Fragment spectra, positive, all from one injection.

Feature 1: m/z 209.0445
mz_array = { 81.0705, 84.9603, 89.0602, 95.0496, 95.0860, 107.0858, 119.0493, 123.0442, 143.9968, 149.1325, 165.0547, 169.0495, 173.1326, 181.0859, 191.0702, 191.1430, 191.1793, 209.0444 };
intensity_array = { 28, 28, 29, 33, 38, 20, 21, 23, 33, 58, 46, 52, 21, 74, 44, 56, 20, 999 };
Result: Losses from the precursor: CO2 to 165.0547, C3H2O3 to 123.0442. Low-mass fragments fit 95.0496 C6H7O+, 89.0602 C4H9O2+, 81.0705 C6H9+. Possible markers: 89.0602 (polyethylene glycol unit). Retention 2134 s.

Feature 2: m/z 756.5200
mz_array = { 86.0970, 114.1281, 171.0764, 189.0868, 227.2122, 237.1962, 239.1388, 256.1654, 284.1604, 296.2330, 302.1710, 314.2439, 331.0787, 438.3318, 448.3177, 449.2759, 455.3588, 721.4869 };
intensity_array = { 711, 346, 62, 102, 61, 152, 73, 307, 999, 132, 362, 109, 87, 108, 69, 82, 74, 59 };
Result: Low-mass fragments fit 171.0764 C7H11N2O3+, 114.1281 C7H16N+, 86.0970 C5H12N+. Possible markers: 86.0970 (leucine or isoleucine immonium). Retention 2138 s.

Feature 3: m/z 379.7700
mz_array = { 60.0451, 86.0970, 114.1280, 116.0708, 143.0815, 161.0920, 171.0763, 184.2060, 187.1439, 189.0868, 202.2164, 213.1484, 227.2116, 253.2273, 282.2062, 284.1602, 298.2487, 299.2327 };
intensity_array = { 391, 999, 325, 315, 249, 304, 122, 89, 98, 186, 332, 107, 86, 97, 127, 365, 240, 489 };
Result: Low-mass fragments fit 171.0763 C7H11N2O3+, 161.0920 C6H13N2O3+, 143.0815 C6H11N2O2+, 116.0708 C5H10NO2+, 114.1280 C7H16N+, 86.0970 C5H12N+, 60.0451 C2H6NO+. Possible markers: 86.0970 (leucine or isoleucine immonium). Retention 2139 s.

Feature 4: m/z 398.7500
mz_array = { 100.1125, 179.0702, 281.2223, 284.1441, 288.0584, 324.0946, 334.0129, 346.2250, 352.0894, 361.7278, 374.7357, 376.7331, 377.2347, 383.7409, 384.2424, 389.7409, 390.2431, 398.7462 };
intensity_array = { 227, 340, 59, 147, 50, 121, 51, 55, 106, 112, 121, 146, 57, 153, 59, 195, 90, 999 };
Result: Low-mass fragments fit 100.1125 C6H14N+. Retention 2148 s.

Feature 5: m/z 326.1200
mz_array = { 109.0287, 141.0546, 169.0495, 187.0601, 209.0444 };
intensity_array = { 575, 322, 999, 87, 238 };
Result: Low-mass fragments fit 109.0287 C6H5O2+. Formula candidates: C13H21NNaO7+ (87% of fragment height). Retention 2154 s.

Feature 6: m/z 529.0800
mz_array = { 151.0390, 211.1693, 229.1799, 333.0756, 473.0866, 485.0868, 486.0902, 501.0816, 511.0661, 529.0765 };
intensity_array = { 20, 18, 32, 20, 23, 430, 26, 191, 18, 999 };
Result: Tentative composition C28H17O11+. This ion alone may not settle the call. (p = 0.62). Retention 2155 s.
Peak assignments: 151.0390 = C8H7O3+; 333.0756 = C20H13O5+; 473.0866 = C26H17O9+ loss of C2O2; 485.0868 = C27H17O9+ loss of CO2; 501.0816 = C27H17O10+ loss of CO; 511.0661 = C28H15O10+ loss of H2O; 529.0765 = precursor

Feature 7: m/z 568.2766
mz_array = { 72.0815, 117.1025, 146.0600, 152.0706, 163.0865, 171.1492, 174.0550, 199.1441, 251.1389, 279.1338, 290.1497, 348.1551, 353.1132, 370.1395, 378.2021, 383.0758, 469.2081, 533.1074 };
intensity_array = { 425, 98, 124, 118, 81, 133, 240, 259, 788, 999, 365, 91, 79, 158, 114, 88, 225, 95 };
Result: Low-mass fragments fit 117.1025 C5H13N2O+, 72.0815 C4H10N+. Retention 2160 s.

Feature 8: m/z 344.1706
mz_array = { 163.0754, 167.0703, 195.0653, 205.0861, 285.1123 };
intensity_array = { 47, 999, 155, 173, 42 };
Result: Tentative composition C16H26NO7+. (p = 0.67). Retention 2167 s.
Peak assignments: 163.0754 = C10H11O2+; 167.0703 = C9H11O3+; 195.0653 = C10H11O4+

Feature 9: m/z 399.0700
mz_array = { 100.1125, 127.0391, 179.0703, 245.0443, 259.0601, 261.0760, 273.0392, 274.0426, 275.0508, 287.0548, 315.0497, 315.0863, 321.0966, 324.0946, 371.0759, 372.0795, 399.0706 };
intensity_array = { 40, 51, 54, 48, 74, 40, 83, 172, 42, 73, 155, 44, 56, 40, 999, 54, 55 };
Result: Losses from the precursor: CO to 371.0759. Formula candidates: C12H19N2O11S+ (92% of fragment height). If right, neutral C12H18N2O11S, [M+H]+. Assuming C12H19N2O11S+: fragments: 371.0759 C11H19N2O10S+, 324.0946 C11H18NO10+, 315.0863 C9H19N2O8S+, 315.0497 C8H15N2O9S+, 287.0548 C7H15N2O8S+, 275.0508 C9H11N2O8+, 274.0426 C6H12NO11+, 273.0392 C6H13N2O8S+, 259.0601 C6H15N2O7S+, 245.0443 C5H13N2O7S+, 179.0703 C10H11O3+, 127.0391 C6H7O3+, 100.1125 C6H14N+. Retention 2184 s.

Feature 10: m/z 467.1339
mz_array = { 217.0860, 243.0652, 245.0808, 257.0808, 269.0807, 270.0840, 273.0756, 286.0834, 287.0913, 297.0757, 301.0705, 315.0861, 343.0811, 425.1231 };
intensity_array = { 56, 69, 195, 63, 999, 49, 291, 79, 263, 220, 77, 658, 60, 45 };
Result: Tentative composition C25H23O9+. (p = 0.65). Retention 2196 s.
Peak assignments: 217.0860 = C13H13O3+; 243.0652 = C14H11O4+; 245.0808 = C14H13O4+; 257.0808 = C15H13O4+; 269.0807 = C16H13O4+; 273.0756 = C15H13O5+; 287.0913 = C16H15O5+; 297.0757 = C17H13O5+; 301.0705 = C16H13O6+; 315.0861 = C17H15O6+; 343.0811 = C18H15O7+; 425.1231 = C23H21O8+ loss of C2H2O

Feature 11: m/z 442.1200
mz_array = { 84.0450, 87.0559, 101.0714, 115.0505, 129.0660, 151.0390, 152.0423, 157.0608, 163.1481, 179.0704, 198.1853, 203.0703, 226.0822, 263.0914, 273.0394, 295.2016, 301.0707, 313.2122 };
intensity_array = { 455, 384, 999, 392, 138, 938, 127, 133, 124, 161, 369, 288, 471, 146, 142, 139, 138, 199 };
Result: Tentative composition C23H21O9+. The selected precursor is its M+1 isotope peak. Retention 2222 s.

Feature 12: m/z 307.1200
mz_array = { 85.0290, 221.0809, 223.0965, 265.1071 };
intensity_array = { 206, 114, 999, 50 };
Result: Low-mass fragments fit 85.0290 C4H5O2+. Formula candidates: C13H23O6S+ (77% of fragment height). Retention 2222 s.

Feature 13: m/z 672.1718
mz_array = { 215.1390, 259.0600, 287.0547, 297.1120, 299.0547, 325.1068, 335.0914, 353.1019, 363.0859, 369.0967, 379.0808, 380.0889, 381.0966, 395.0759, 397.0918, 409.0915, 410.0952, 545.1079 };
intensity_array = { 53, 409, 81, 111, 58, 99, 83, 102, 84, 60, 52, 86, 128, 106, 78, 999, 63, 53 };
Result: Formula candidates: C35H30NO13+ (97% of fragment height). Assuming C35H30NO13+: main product ions: 545.1079 C29H21O11+, 409.0915 C22H17O8+, 397.0918 C21H17O8+, 395.0759 C21H15O8+, 381.0966 C21H17O7+, 379.0808 C21H15O7+, 369.0967 C20H17O7+, 363.0859 C21H15O6+, 353.1019 C20H17O6+, 335.0914 C20H15O5+, 325.1068 C19H17O5+, 299.0547 C16H11O6+, 297.1120 C18H17O4+, 287.0547 C15H11O6+, 259.0600 C14H11O5+. Retention 2241 s.

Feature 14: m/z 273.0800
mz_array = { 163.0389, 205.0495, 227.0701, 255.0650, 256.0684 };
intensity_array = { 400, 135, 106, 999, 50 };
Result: Reads as calcium adduct ion (CaC14H17O3+). (p = 0.57). Retention 2246 s.

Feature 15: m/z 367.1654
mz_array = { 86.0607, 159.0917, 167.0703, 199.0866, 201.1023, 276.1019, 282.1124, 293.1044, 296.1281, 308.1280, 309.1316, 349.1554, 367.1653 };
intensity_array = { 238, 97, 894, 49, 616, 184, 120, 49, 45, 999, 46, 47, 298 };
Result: Ion C21H23N2O4+, likely [M+H]+ of C21H22N2O4; structure open. (p = 0.83). Retention 2249 s.
Peak assignments: 86.0607 = C4H8NO+; 159.0917 = C10H11N2+; 167.0703 = C9H11O3+; 199.0866 = C12H11N2O+; 201.1023 = C12H13N2O+; 276.1019 = C18H14NO2+ loss of C3H9NO2; 282.1124 = C17H16NO3+ loss of C4H7NO; 296.1281 = C18H18NO3+ loss of C3H5NO; 308.1280 = C19H18NO3+ loss of C2H5NO; 349.1554 = C21H21N2O3+ loss of H2O; 367.1653 = precursor

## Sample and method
Species: Aspergillus nidulans
MS platform: Q Exactive
Preparation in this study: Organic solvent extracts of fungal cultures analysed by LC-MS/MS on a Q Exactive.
Genotype: rpdA knockdown
Extract: organic solvent extract
Strain: FGSC A4
Dataset: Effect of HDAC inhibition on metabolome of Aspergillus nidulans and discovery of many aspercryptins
Tags: HDAC inhibition, natural products, Secondary Metabolites, aspercryptin, fellutamide
Accession: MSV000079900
